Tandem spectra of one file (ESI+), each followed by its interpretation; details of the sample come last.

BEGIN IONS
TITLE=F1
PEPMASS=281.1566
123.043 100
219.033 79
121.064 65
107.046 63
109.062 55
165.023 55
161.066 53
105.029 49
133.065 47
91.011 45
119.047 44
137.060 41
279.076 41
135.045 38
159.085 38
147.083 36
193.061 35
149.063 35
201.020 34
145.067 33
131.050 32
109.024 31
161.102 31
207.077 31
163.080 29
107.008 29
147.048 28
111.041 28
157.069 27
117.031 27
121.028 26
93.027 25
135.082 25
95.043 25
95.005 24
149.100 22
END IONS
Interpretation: Low-mass fragments fit 137.060 C8H9O2+, 121.064 C8H9O+, 121.028 C7H5O2+. Formula: undetermined. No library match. Observed at 2.9 min.

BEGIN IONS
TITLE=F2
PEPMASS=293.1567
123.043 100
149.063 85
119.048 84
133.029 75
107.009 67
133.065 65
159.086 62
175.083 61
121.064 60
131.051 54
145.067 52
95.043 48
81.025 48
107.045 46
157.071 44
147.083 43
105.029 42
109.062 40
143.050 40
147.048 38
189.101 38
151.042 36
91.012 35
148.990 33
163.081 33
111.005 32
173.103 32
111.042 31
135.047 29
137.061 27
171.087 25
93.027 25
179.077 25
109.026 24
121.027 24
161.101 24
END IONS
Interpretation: Low-mass fragments fit 173.103 C6H13N4O2+. Formula: undetermined. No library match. Observed at 3.0 min.

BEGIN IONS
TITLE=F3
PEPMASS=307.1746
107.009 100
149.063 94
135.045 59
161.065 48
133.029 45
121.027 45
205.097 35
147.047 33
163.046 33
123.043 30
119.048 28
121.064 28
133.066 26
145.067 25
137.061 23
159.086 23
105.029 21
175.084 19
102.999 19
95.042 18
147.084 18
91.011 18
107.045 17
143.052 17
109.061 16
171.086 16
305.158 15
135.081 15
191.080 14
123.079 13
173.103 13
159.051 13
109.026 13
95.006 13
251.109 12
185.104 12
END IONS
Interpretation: Low-mass fragments fit 173.103 C6H13N4O2+. Formula: undetermined. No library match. Observed at 3.0 min.

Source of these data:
Source: Pseudo-nitzschia multistriata
Mass spectrometer: impact HD
Study design: and exo-metabolomes of different Pseudo-nitzschia multistriata diatom strains were profiled by LC-MS/MS. Cell pellets (endometabolome) and culture medium extracts (exometabolome) from many strains were analysed, together with medium blanks and QC runs.
Extract: methanol; C18 solid phase extraction
Material: culture supernatant (exometabolome)
Title: Pseudo-nitzschia multistriata
